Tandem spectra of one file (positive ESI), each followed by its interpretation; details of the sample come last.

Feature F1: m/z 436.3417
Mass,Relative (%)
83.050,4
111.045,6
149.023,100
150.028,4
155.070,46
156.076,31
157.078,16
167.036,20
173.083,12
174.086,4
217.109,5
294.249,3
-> Likely formula C26H42O4 ([M+NH4]+, ion C26H46NO4+). Class: Benzene and substituted derivatives. A better scan would help confirm this. (p = 0.78). Eluted at 0.2 min.
Ranked candidates for C26H42O4 [M+NH4]+: Dinonyl phthalate, CCCCCCCCCOC(=O)c1ccccc1C(=O)OCCCCCCCCC, p=7% | dinonan-2-yl benzene-1,3-dicarboxylate, CCCCCCCC(C)OC(=O)c1cccc(C(=O)OC(C)CCCCCCC)c1, p=3% | none of these, p=90%
Peak formulas, by exact mass: m/z 111.045 C6H7O2+ | m/z 149.023 C8H5O3+

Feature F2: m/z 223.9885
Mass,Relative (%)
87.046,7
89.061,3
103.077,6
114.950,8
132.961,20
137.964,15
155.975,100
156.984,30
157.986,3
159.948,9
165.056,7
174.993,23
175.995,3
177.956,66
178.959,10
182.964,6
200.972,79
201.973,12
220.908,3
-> Reads as inorganic or metal-containing ion. (p = 0.80). Eluted at 0.2 min.

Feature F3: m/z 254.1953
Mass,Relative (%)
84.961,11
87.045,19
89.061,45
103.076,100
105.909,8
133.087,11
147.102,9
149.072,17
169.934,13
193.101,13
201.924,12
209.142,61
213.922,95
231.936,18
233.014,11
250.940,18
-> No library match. No formula scored well. Eluted at 0.2 min.

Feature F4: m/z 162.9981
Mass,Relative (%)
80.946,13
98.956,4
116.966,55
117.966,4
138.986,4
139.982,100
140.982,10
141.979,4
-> Reads as inorganic or metal-containing ion. (p = 0.80). Eluted at 0.2 min.

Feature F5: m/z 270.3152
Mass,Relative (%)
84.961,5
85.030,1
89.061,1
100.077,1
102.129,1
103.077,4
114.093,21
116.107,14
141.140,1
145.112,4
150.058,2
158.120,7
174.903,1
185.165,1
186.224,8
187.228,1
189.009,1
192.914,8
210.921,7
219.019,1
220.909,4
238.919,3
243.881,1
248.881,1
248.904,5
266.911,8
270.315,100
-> Tentative composition C18H40N+. A better scan would help confirm this. Eluted at 0.3 min.

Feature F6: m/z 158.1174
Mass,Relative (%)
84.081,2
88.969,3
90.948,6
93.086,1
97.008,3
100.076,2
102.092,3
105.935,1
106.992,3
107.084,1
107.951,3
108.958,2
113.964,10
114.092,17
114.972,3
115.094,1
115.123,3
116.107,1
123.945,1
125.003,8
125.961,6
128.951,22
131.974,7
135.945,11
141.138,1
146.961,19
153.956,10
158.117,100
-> Ion formula C8H16NO2+; adduct and structure open. A better scan would help confirm this. Eluted at 0.3 min.

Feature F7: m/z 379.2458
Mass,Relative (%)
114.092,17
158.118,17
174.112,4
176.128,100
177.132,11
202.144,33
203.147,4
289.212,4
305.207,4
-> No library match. Formula candidates: C17H35N2O7+, score 0.10. Eluted at 0.3 min.

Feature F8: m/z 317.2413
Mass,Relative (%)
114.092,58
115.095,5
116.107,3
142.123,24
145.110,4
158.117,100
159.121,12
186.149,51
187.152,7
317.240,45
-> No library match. Formula candidates: C16H33N2O4+, score 0.22. Eluted at 0.3 min.

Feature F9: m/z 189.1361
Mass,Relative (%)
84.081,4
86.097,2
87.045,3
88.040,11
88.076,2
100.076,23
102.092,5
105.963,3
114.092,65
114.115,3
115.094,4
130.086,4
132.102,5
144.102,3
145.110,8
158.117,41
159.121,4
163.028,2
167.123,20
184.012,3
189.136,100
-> Tentative composition C7H17N4O2+. The call may need more than this one scan. (p = 0.72). Eluted at 0.3 min.
Peak formulas, by exact mass: m/z 84.081 C5H10N+ | m/z 88.040 C3H6NO2+ | m/z 100.076 C5H10NO+ (loss of C2H7N3O) | m/z 102.092 C5H12NO+ (loss of C2H5N3O) | m/z 114.092 C6H12NO+ (loss of CH5N3O) | m/z 130.086 C6H12NO2+ (loss of CH5N3) | m/z 132.102 C6H14NO2+ (loss of CH3N3) | m/z 145.110 C5H13N4O+ (loss of C2H4O) | m/z 189.136 C7H17N4O2+ precursor

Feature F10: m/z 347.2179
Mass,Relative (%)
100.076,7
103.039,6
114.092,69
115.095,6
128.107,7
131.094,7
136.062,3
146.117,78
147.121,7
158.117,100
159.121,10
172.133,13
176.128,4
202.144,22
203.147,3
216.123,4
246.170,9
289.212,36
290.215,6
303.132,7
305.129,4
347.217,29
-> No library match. Formula candidates: C16H31N2O6+, score 0.44. Fragments with one fitting formula: 103.039 C4H7O3+. Eluted at 0.3 min.

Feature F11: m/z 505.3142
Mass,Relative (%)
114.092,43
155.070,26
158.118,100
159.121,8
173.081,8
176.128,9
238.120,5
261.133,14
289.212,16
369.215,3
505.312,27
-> Tentative composition C24H45N2O9+. (p = 0.50). Eluted at 0.3 min.
Peak formulas, by exact mass: m/z 114.092 C6H12NO+ | m/z 158.118 C8H16NO2+ | m/z 176.128 C8H18NO3+ | m/z 261.133 C12H21O6+ | m/z 289.212 C14H29N2O4+ | m/z 505.312 C24H45N2O9+ precursor

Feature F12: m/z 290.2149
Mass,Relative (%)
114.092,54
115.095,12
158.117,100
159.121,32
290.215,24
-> Likely formula C14H28N2O4 ([M+H]+, ion C14H29N2O4+). What was isolated is the M+1 isotope of that ion. (p = 0.76). Eluted at 0.4 min.

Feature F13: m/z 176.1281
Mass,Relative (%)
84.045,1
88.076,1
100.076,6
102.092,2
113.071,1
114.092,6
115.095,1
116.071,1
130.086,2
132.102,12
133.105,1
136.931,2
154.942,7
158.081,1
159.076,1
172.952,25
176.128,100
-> Likely formula C8H17NO3 ([M+H]+, ion C8H18NO3+). Eluted at 0.4 min.

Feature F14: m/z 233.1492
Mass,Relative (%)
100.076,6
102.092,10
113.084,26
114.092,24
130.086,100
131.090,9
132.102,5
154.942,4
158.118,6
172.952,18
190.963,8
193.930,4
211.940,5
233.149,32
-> Likely formula C10H20N2O4 ([M+H]+, ion C10H21N2O4+). (p = 0.86). Eluted at 0.4 min.
Ranked candidates for C10H20N2O4 [M+H]+: [O-][N+]1(CC[N+]2([O-])CCOCC2)CCOCC1 (in silico), p=12% | none of these, p=88%
Peak formulas, by exact mass: m/z 100.076 C5H10NO+ | m/z 102.092 C5H12NO+ | m/z 114.092 C6H12NO+ | m/z 130.086 C6H12NO2+ | m/z 132.102 C6H14NO2+ | m/z 158.118 C8H16NO2+ (loss of C2H5NO2) | m/z 233.149 C10H21N2O4+ precursor

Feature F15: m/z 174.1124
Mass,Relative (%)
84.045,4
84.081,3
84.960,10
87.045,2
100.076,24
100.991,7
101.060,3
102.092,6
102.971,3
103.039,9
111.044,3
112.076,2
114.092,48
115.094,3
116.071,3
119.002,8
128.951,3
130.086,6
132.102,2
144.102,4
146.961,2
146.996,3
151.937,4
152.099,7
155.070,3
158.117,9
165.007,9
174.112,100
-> Likely formula C8H15NO3 ([M+H]+, ion C8H16NO3+). (p = 0.82). Eluted at 0.4 min.
Peak formulas, by exact mass: m/z 84.045 C4H6NO+ (loss of C4H10O2) | m/z 84.081 C5H10N+ (loss of C3H6O3) | m/z 87.045 C4H7O2+ (loss of C4H9NO) | m/z 100.076 C5H10NO+ (loss of C3H6O2) | m/z 101.060 C5H9O2+ (loss of C3H7NO) | m/z 102.092 C5H12NO+ (loss of C3H4O2) | m/z 103.039 C4H7O3+ (loss of C4H9N) | m/z 111.044 C6H7O2+ (loss of C2H9NO) | m/z 112.076 C6H10NO+ (loss of C2H6O2) | m/z 114.092 C6H12NO+ (loss of C2H4O2) | m/z 116.071 C5H10NO2+ (loss of C3H6O) | m/z 130.086 C6H12NO2+ (loss of C2H4O) | m/z 132.102 C6H14NO2+ (loss of C2H2O) | m/z 144.102 C7H14NO2+ (loss of CH2O) | m/z 174.112 C8H16NO3+ precursor

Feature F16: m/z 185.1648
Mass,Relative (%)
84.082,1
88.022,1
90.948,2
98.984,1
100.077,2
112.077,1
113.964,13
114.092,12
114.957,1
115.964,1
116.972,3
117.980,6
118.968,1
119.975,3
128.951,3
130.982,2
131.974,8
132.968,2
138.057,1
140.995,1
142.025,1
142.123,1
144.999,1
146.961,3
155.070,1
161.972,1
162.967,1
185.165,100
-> Tentative composition C10H21N2O+. Eluted at 0.4 min.

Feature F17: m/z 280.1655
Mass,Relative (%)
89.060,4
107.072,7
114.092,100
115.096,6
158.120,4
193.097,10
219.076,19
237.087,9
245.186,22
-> Tentative composition C14H22N3O3+. A better scan would help confirm this. (p = 0.77). Eluted at 0.4 min.
Peak formulas, by exact mass: m/z 114.092 C6H12NO+ | m/z 193.097 C10H13N2O2+ (loss of C4H9NO)

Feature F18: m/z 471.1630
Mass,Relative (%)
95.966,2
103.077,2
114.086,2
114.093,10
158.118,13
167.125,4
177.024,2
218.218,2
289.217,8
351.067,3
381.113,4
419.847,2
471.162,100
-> Tentative composition C20H32KO10+. Another ion of the same compound would help confirm this. Eluted at 0.4 min.

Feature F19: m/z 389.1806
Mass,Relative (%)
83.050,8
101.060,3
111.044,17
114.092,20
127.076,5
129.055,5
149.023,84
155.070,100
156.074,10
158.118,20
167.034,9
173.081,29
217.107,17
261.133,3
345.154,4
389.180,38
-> Tentative composition C18H29O9+. A better scan would help confirm this. (p = 0.70). Eluted at 0.4 min.
Ranked candidates: 1,4,7,14,17-pentaoxacyclotricosane-8,13,18,23-tetrone, O=C1CCCCC(=O)OCCOC(=O)CCCCC(=O)OCCOCCO1 as [M+H]+, p=17% | O=C(O)CCCCC(=O)OCCOCCOCCOC(=O)CCCCC(=O)O as [M+H-H2O]+, p=3% | none of these, p=80%
Peak formulas, by exact mass: m/z 83.050 C5H7O+ | m/z 111.044 C6H7O2+ | m/z 127.076 C7H11O2+ | m/z 129.055 C6H9O3+ | m/z 149.023 C8H5O3+ | m/z 167.034 C8H7O4+ | m/z 217.107 C10H17O5+ | m/z 389.180 C18H29O9+ precursor

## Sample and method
Source: Homo sapiens
Acquired on: Q Exactive
Study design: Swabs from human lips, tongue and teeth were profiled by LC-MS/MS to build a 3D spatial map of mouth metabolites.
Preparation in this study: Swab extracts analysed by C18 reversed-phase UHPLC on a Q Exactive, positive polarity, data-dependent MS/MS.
Method: C18 RP-UHPLC, Q Exactive, positive mode
Material: mouth swab
Data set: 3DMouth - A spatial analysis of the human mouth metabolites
Keywords: Human, Swab, Mouth, Teeth
MassIVE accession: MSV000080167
